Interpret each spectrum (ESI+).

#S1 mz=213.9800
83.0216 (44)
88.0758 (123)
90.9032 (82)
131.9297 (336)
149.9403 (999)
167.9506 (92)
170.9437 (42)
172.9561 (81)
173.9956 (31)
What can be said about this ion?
Reads as inorganic or metal-containing ion. Observed at 362 s.

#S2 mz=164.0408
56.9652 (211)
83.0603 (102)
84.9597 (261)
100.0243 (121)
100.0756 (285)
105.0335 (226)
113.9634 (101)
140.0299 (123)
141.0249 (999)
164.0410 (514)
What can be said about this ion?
Mass differences fit CH2O2 + H2O to 100.0243. Formula: undetermined. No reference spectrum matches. Observed at 363 s.

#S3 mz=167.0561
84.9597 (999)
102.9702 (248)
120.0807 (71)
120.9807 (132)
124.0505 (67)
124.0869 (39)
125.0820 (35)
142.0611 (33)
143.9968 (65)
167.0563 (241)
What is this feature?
Likely formula C6H6N4O2 ([M+H]+, ion C6H7N4O2+). Some main peaks are unassigned, so the spectrum may be mixed. Observed at 366 s.

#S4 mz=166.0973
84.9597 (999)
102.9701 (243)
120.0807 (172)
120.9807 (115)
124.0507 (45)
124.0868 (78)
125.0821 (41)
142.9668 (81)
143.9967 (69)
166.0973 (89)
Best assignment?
Tentative composition C8H12N3O+. A better scan would help confirm this. Some main peaks are unassigned, so the spectrum may be mixed. Observed at 366 s.

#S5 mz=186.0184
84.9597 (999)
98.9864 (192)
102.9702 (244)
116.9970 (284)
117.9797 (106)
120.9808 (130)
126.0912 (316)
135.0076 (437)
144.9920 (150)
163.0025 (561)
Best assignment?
Reads as inorganic or metal-containing ion. A better scan would help confirm this. Observed at 366 s.

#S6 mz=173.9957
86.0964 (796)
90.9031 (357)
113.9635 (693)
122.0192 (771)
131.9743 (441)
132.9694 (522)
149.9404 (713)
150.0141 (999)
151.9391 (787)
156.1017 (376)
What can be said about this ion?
Formula: undetermined. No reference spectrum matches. Observed at 369 s.

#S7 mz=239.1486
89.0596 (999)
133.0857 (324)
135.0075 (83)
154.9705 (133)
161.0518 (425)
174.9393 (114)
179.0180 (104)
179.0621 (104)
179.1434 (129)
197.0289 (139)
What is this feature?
Main product ions: 133.0857 C6H13O3+, 89.0596 C4H9O2+. [M+H]+ of C10H22O6; best candidate, uncertain: pentaethylene glycol, OCCOCCOCCOCCOCCO. Observed at 369 s.
Structure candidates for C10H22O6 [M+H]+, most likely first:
pentaethylene glycol, OCCOCCOCCOCCOCCO, p=0.62
none of these, p=0.38

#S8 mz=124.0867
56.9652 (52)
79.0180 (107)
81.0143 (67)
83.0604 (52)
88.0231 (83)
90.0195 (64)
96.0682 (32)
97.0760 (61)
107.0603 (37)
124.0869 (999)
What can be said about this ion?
Mass differences fit NH3 to 107.0603, HCN to 97.0760. Fragments: 107.0603 C6H7N2+, 97.0760 C5H9N2+, 83.0604 C4H7N2+. Tentative composition C6H10N3+. Observed at 371 s.

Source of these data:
Organism: Homo sapiens
Acquired on: Q Exactive
Study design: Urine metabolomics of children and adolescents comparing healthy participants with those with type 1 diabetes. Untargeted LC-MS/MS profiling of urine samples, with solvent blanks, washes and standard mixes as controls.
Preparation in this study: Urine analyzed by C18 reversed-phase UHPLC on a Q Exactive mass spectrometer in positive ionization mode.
Run details: material: urine; method: C18 RP-UHPLC positive mode, Q Exactive; clinical group: healthy
Project: SEED Grants - - Urine
